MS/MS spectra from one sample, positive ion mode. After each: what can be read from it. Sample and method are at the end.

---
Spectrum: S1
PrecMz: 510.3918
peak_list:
  - {mz: 85.101, intensity: 10}
  - {mz: 86.096, intensity: 28, annotation: "C5H12N+"}
  - {mz: 104.107, intensity: 265, annotation: "C5H14NO+"}
  - {mz: 105.109, intensity: 17}
  - {mz: 117.092, intensity: 12}
  - {mz: 124.998, intensity: 56, annotation: "C2H6O4P+"}
  - {mz: 166.061, intensity: 8}
  - {mz: 181.027, intensity: 17}
  - {mz: 184.073, intensity: 175, annotation: "C5H15NO4P+"}
  - {mz: 185.071, intensity: 8}
  - {mz: 240.099, intensity: 9}
  - {mz: 507.296, intensity: 26}
  - {mz: 508.378, intensity: 144}
  - {mz: 510.392, intensity: 999, annotation: "C26H57NO6P+ precursor"}
Interpretation: Ion C26H57NO6P+, likely [M+H]+ of C26H56NO6P; structure open. Likely class: Glycerophospholipids. Observed at 6.7 min.

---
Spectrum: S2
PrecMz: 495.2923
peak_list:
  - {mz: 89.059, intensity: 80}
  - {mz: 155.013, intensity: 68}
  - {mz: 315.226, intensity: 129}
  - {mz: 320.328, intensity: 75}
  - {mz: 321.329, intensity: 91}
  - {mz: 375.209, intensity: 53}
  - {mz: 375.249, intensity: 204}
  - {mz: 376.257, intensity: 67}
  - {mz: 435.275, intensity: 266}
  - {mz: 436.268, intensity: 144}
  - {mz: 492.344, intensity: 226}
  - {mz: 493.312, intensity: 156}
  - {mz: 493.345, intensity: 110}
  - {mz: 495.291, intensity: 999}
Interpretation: Tentative composition C25H44NaO8+. This scan alone may not settle the call. Observed at 6.7 min.

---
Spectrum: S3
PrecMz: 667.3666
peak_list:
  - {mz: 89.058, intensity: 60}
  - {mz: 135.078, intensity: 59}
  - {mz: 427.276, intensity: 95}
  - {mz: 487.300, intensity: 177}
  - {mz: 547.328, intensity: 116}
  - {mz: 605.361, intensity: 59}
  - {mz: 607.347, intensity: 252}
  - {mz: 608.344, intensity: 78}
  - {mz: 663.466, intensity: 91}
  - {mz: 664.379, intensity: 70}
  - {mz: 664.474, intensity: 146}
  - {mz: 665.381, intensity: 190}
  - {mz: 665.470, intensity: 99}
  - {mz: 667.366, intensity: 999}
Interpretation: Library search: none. Formula: undetermined. Neutral losses: C6H12O6 to 487.300. Fragments with one fitting formula: 89.058 C4H9O2+. Observed at 6.7 min.

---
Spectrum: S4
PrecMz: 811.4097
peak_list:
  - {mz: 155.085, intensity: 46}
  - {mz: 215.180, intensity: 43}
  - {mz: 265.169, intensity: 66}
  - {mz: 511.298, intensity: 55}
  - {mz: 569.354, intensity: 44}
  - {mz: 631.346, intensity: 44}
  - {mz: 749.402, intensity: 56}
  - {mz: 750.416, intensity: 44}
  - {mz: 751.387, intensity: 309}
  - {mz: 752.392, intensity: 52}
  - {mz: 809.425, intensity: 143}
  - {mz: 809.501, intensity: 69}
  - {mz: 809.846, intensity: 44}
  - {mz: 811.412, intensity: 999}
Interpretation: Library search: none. Formula: undetermined. Neutral losses: C2H4O2 to 751.387, C6H12O6 to 631.346. Fragments with one fitting formula: 155.085 C12H11+. Observed at 6.7 min.

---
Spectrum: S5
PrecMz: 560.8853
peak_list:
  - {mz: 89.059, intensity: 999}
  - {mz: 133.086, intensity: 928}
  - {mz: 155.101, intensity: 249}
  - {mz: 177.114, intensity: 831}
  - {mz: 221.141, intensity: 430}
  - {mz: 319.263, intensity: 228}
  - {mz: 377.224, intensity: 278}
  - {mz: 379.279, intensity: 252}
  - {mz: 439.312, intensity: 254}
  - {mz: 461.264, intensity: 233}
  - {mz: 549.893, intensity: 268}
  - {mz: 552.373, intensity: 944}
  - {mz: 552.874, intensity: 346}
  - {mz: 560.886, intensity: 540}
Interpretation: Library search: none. Formula: undetermined. Fragments with one fitting formula: 133.086 C6H13O3+, 89.059 C4H9O2+. Observed at 6.7 min.

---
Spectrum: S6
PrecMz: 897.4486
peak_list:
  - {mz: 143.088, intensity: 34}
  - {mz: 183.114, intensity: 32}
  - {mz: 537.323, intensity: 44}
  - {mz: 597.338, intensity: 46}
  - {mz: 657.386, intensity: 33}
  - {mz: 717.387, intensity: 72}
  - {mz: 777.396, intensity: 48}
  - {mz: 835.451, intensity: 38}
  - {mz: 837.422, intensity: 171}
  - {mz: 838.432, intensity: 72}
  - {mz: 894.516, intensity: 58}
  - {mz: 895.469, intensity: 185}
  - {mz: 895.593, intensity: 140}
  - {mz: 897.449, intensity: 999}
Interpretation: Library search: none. Formula: undetermined. Neutral losses: C2H4O2 to 837.422. Observed at 6.7 min.

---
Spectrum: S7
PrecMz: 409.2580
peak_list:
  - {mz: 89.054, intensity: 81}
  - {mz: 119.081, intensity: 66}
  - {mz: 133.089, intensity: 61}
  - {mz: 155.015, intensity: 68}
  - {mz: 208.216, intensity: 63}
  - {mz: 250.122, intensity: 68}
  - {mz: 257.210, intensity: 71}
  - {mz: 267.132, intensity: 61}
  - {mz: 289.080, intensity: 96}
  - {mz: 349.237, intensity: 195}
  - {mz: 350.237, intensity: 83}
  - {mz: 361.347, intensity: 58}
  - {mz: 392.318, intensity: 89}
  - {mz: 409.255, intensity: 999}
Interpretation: Tentative composition C21H38NaO6+. This scan alone may not settle the call. Observed at 6.7 min.

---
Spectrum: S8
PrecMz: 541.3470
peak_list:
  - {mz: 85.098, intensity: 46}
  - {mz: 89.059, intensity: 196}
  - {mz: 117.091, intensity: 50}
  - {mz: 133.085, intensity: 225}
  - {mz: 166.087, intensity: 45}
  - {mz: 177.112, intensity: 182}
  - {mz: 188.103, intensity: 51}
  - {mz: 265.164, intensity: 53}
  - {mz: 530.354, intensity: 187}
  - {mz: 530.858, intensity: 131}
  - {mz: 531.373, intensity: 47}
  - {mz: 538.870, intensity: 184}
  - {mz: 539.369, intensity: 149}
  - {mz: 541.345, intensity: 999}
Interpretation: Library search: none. Formula: undetermined. Fragments with one fitting formula: 117.091 C6H13O2+, 89.059 C4H9O2+. Observed at 6.8 min.

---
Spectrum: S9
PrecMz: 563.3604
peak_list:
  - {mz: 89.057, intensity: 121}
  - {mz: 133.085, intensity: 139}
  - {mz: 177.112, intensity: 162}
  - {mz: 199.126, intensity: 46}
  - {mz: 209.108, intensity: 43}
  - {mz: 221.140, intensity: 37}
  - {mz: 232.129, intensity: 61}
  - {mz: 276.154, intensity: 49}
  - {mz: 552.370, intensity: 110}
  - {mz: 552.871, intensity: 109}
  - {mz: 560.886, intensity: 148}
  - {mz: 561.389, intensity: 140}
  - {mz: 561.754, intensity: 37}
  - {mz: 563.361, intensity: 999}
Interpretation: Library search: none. Formula: undetermined. Observed at 6.8 min.

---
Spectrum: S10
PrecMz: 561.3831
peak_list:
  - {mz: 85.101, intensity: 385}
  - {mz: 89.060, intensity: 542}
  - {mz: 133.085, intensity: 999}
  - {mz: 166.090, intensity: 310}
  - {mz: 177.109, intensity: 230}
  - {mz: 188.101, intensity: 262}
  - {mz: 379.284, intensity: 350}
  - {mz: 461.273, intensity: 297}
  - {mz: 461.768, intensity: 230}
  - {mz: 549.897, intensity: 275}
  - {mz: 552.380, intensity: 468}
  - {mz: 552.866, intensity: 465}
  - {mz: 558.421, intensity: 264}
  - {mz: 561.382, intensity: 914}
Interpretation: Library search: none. Formula: undetermined. Fragments with one fitting formula: 89.060 C4H9O2+, 85.101 C6H13+. Observed at 6.8 min.

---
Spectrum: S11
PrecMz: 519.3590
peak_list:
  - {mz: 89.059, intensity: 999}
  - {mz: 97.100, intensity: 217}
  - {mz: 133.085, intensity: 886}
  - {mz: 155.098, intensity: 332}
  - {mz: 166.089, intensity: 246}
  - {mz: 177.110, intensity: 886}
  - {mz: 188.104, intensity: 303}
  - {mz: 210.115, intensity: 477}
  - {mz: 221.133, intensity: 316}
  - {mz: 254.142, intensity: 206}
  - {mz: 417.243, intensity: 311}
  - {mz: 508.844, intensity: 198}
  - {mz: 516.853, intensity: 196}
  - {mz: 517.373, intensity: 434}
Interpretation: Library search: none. Formula: undetermined. Fragments with one fitting formula: 97.100 C7H13+, 89.059 C4H9O2+. Observed at 6.8 min.

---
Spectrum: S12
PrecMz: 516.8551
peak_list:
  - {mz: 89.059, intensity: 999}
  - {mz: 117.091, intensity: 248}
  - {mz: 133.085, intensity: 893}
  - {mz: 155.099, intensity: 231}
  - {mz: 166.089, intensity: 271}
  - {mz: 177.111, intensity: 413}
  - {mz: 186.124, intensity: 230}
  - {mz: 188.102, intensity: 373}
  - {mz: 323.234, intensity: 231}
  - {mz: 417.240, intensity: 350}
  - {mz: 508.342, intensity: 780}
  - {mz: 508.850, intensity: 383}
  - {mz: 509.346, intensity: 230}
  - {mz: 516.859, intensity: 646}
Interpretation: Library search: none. Formula: undetermined. Fragments with one fitting formula: 117.091 C6H13O2+, 89.059 C4H9O2+. Observed at 6.8 min.

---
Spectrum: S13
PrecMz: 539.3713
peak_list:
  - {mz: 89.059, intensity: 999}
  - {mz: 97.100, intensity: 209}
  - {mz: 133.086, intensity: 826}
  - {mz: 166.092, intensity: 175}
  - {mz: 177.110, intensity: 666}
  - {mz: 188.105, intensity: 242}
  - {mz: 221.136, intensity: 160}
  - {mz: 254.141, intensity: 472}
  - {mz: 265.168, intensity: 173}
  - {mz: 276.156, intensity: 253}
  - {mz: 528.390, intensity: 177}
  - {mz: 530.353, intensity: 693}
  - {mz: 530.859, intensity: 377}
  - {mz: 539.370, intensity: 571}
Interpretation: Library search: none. Formula: undetermined. Fragments with one fitting formula: 133.086 C6H13O3+, 97.100 C7H13+, 89.059 C4H9O2+. Observed at 6.8 min.

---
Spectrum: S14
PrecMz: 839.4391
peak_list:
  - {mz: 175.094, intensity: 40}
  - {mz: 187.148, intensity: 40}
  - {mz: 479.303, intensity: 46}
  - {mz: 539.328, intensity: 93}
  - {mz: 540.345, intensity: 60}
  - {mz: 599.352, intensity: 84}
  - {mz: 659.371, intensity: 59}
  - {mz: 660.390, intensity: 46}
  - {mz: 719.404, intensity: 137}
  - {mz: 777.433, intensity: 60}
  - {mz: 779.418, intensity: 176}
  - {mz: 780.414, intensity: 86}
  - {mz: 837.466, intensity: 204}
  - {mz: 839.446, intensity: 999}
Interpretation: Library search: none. Formula: undetermined. Neutral losses: C6H12O6 to 659.371. Observed at 6.8 min.

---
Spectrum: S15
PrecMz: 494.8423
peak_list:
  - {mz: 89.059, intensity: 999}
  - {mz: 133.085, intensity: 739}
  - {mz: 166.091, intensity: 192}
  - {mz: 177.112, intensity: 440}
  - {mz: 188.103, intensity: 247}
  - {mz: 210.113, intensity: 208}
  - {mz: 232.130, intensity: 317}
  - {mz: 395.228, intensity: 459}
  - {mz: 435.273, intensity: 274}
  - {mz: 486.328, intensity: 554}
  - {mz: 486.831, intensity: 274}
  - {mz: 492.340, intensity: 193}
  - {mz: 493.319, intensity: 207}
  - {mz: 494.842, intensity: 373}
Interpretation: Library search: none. Formula: undetermined. Fragments with one fitting formula: 89.059 C4H9O2+. Observed at 6.8 min.

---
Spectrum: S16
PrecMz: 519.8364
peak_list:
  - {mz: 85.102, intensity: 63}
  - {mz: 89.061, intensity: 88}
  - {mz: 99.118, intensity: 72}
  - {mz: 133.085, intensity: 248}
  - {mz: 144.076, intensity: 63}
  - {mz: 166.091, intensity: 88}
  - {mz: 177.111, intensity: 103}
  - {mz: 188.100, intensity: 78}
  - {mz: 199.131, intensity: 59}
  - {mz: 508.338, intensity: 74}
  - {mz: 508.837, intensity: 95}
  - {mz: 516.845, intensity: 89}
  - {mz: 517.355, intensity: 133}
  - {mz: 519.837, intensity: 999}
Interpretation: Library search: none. Formula: undetermined. Fragments with one fitting formula: 144.076 C5H10N3O2+. Observed at 6.8 min.

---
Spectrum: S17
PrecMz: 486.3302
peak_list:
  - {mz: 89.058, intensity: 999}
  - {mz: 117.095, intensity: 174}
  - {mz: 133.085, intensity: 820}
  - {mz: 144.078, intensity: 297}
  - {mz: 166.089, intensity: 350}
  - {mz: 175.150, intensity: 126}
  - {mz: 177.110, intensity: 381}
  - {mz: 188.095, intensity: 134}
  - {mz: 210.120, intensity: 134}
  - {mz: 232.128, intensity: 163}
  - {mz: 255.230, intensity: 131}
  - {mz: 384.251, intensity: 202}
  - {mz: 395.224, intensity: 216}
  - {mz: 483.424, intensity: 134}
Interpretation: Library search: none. Formula: undetermined. Fragments with one fitting formula: 89.058 C4H9O2+. Observed at 6.8 min.

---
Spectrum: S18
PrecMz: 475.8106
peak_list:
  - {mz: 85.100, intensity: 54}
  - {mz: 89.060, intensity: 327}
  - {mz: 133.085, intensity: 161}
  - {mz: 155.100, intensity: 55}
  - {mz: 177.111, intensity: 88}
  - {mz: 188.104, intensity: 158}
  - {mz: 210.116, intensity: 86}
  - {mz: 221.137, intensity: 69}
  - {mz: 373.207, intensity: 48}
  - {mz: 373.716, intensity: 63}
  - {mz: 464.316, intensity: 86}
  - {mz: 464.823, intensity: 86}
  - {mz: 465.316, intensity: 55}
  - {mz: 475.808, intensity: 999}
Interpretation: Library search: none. Formula: undetermined. Fragments with one fitting formula: 89.060 C4H9O2+, 85.100 C6H13+. Observed at 6.8 min.

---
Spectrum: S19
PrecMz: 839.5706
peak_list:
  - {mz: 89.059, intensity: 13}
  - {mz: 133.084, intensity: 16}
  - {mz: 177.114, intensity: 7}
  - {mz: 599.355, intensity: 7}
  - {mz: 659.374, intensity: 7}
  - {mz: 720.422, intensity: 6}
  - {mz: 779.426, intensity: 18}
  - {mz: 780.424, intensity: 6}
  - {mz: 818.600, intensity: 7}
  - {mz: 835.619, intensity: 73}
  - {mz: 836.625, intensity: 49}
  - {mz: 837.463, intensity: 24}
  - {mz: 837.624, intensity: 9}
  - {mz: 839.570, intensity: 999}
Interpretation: Tentative composition C41H84NaO15+. This ion alone may not settle the call. Observed at 6.8 min.

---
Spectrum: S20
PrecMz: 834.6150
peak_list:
  - {mz: 85.100, intensity: 29, annotation: "C6H13+"}
  - {mz: 89.059, intensity: 212, annotation: "C4H9O2+"}
  - {mz: 113.131, intensity: 37}
  - {mz: 131.068, intensity: 31}
  - {mz: 133.086, intensity: 212, annotation: "C6H13O3+"}
  - {mz: 175.097, intensity: 36, annotation: "C11H13NO+•"}
  - {mz: 177.112, intensity: 108}
  - {mz: 183.210, intensity: 54, annotation: "C13H27+"}
  - {mz: 227.236, intensity: 30, annotation: "C15H31O+"}
  - {mz: 315.287, intensity: 36, annotation: "C19H39O3+"}
  - {mz: 479.315, intensity: 30}
  - {mz: 779.416, intensity: 43}
  - {mz: 817.581, intensity: 62, annotation: "C41H85O15+ (NH3 lost)"}
  - {mz: 834.616, intensity: 999, annotation: "C41H88NO15+ precursor"}
Interpretation: Tentative composition C41H88NO15+. Observed at 6.8 min.
Possible structures for C41H84O15 [M+NH4]+ (probability): CCCCCCCCCCCCCOCCOCCOCCOCCOCCOCCOCCOCCOCCOCCOCCOCCOCCOCCO: 32% | CC(C)CCCCCCCCCCOCCOCCOCCOCCOCCOCCOCCOCCOCCOCCOCCOCCOCCOCCO: 5% | something else: 63%

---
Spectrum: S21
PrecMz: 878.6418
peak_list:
  - {mz: 85.102, intensity: 34}
  - {mz: 87.045, intensity: 30}
  - {mz: 89.059, intensity: 225, annotation: "C4H9O2+"}
  - {mz: 113.133, intensity: 23, annotation: "C8H17+"}
  - {mz: 117.089, intensity: 48}
  - {mz: 133.085, intensity: 169, annotation: "C6H13O3+"}
  - {mz: 141.165, intensity: 22}
  - {mz: 175.095, intensity: 29, annotation: "C8H15O4+"}
  - {mz: 177.111, intensity: 139}
  - {mz: 183.210, intensity: 68, annotation: "C13H27+"}
  - {mz: 227.237, intensity: 24, annotation: "C15H31O+"}
  - {mz: 272.268, intensity: 23}
  - {mz: 861.606, intensity: 71, annotation: "C43H89O16+ (NH3 lost)"}
  - {mz: 878.641, intensity: 999, annotation: "C43H92NO16+ precursor"}
Interpretation: Ion C43H92NO16+, likely [M+NH4]+ of C43H88O16; structure open. This scan alone may not settle the call. Observed at 6.8 min.
Possible structures for C43H88O16 [M+NH4]+ (probability): CCCCCCCCCCCCCOCCOCCOCCOCCOCCOCCOCCOCCOCCOCCOCCOCCOCCOCCOCCO: 20% | something else: 80%

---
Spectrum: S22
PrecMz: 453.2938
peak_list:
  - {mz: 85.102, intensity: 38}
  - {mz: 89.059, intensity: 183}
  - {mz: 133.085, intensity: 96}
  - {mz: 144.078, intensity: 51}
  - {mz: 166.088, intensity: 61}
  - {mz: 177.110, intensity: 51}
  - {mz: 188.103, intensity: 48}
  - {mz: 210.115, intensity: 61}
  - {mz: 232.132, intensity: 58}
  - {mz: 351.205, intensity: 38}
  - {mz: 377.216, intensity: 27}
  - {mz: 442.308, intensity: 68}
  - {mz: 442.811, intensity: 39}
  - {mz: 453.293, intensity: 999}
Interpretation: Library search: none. Formula: undetermined. Fragments with one fitting formula: 89.059 C4H9O2+, 85.102 C6H13+. Observed at 6.8 min.

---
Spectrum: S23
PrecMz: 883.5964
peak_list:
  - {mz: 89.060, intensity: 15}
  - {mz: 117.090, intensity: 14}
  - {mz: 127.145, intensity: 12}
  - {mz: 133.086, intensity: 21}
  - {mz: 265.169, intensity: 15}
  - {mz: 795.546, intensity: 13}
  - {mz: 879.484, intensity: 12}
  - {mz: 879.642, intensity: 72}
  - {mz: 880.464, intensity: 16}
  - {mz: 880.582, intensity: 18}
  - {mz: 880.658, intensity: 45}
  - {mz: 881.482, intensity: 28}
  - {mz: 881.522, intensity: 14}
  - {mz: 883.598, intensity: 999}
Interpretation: Tentative composition C43H88NaO16+. This ion alone may not settle the call. Observed at 6.8 min.

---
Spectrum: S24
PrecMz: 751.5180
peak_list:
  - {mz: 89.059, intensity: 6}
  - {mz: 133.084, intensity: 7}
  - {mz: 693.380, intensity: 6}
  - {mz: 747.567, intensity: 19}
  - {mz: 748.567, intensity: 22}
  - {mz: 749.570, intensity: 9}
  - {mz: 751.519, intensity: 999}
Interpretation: The ion is C37H76NaO13+. This ion alone may not settle the call. Observed at 6.9 min.

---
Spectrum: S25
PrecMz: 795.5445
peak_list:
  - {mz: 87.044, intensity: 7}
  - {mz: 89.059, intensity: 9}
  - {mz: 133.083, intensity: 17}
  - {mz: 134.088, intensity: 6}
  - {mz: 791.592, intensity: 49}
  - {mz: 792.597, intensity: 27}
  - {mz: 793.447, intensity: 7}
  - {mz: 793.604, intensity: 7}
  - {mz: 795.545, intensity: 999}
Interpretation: The ion is C39H80NaO14+. This ion alone may not settle the call. Observed at 6.9 min.

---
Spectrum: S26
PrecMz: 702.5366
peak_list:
  - {mz: 85.099, intensity: 41}
  - {mz: 87.043, intensity: 18, annotation: "C4H7O2+"}
  - {mz: 89.059, intensity: 200, annotation: "C4H9O2+"}
  - {mz: 131.066, intensity: 18}
  - {mz: 133.085, intensity: 160, annotation: "C6H13O3+"}
  - {mz: 177.110, intensity: 43}
  - {mz: 183.208, intensity: 21}
  - {mz: 221.135, intensity: 38}
  - {mz: 265.164, intensity: 20, annotation: "C12H25O6+"}
  - {mz: 271.265, intensity: 25}
  - {mz: 685.511, intensity: 140}
  - {mz: 686.519, intensity: 55}
  - {mz: 700.441, intensity: 18}
  - {mz: 702.537, intensity: 999, annotation: "C35H76NO12+ precursor"}
Interpretation: Ion C35H76NO12+, likely [M+NH4]+ of C35H72O12; structure open. This scan alone may not settle the call. Observed at 6.9 min.
Possible structures for C35H72O12 [M+NH4]+ (probability): CCCCCCCCCCCCCOCCOCCOCCOCCOCCOCCOCCOCCOCCOCCOCCO: 13% | CC(C)CCCCCCCCCCOCCOCCOCCOCCOCCOCCOCCOCCOCCOCCOCCO: 4% | something else: 83%

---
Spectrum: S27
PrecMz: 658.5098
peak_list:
  - {mz: 85.098, intensity: 27}
  - {mz: 87.042, intensity: 21}
  - {mz: 89.059, intensity: 138, annotation: "C4H9O2+"}
  - {mz: 99.116, intensity: 26, annotation: "C7H15+"}
  - {mz: 117.091, intensity: 16, annotation: "C6H13O2+"}
  - {mz: 127.148, intensity: 15, annotation: "C9H19+"}
  - {mz: 133.085, intensity: 195, annotation: "C6H13O3+"}
  - {mz: 177.111, intensity: 83}
  - {mz: 221.138, intensity: 27, annotation: "C10H21O5+"}
  - {mz: 315.284, intensity: 19}
  - {mz: 459.286, intensity: 25}
  - {mz: 641.483, intensity: 177, annotation: "C33H69O11+ (NH3 lost)"}
  - {mz: 642.488, intensity: 105}
  - {mz: 658.510, intensity: 999, annotation: "C33H72NO11+ precursor"}
Interpretation: Tentatively C13-Alcohol-10-ethoxylate, CCCCCCCCCCCCCOCCOCCOCCOCCOCCOCCOCCOCCOCCOCCO or a related isomer (C33H68O11, [M+NH4]+). Likely class: Organooxygen compounds. Observed at 6.9 min.
Possible structures for C33H68O11 [M+NH4]+ (probability): C13-Alcohol-10-ethoxylate, CCCCCCCCCCCCCOCCOCCOCCOCCOCCOCCOCCOCCOCCOCCO: 40% | CC(C)CCCCCCCCCCOCCOCCOCCOCCOCCOCCOCCOCCOCCOCCO: 7% | something else: 53%

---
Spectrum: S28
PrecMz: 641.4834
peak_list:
  - {mz: 87.044, intensity: 111, annotation: "C4H7O2+"}
  - {mz: 89.059, intensity: 836, annotation: "C4H9O2+"}
  - {mz: 133.085, intensity: 624, annotation: "C6H13O3+"}
  - {mz: 177.111, intensity: 328}
  - {mz: 183.213, intensity: 140}
  - {mz: 221.137, intensity: 122, annotation: "C10H21O5+"}
  - {mz: 255.232, intensity: 999}
  - {mz: 256.233, intensity: 163}
  - {mz: 271.262, intensity: 185, annotation: "C17H35O2+"}
  - {mz: 315.291, intensity: 203}
  - {mz: 459.287, intensity: 120}
  - {mz: 625.452, intensity: 221, annotation: "C32H65O11+ (CH4 lost)"}
  - {mz: 639.378, intensity: 259}
  - {mz: 641.482, intensity: 847, annotation: "C33H69O11+ precursor"}
Interpretation: Ion C33H69O11+, likely [M+H]+ of C33H68O11; structure open. Likely class: Organooxygen compounds. This scan alone may not settle the call. Observed at 6.9 min.
Possible structures for C33H68O11 [M+H]+ (probability): C13-Alcohol-10-ethoxylate, CCCCCCCCCCCCCOCCOCCOCCOCCOCCOCCOCCOCCOCCOCCO: 30% | CC(C)CCCCCCCCCCOCCOCCOCCOCCOCCOCCOCCOCCOCCOCCO: 3% | something else: 67%

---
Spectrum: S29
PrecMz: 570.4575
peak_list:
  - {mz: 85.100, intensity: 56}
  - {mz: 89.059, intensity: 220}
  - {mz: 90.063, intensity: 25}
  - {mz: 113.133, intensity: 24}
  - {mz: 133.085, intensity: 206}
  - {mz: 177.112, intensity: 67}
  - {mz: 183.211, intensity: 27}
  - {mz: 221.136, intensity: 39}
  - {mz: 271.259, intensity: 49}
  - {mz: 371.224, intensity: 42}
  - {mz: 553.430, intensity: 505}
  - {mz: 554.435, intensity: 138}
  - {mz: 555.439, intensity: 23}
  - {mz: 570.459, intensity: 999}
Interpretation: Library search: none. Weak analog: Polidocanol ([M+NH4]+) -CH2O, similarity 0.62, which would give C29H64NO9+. Formula: undetermined. Neutral losses: NH3 to 553.430. Fragments with one fitting formula: 89.059 C4H9O2+, 85.100 C6H13+. Observed at 6.9 min.

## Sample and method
Organism or sample type: Homo sapiens
MS platform: maXis
Study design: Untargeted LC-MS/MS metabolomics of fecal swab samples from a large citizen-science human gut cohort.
Material: feces
Clinical group: unhealthy (not otherwise specified)
Extract: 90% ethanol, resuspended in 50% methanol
Dataset: AmericanGut3K dataset
MassIVE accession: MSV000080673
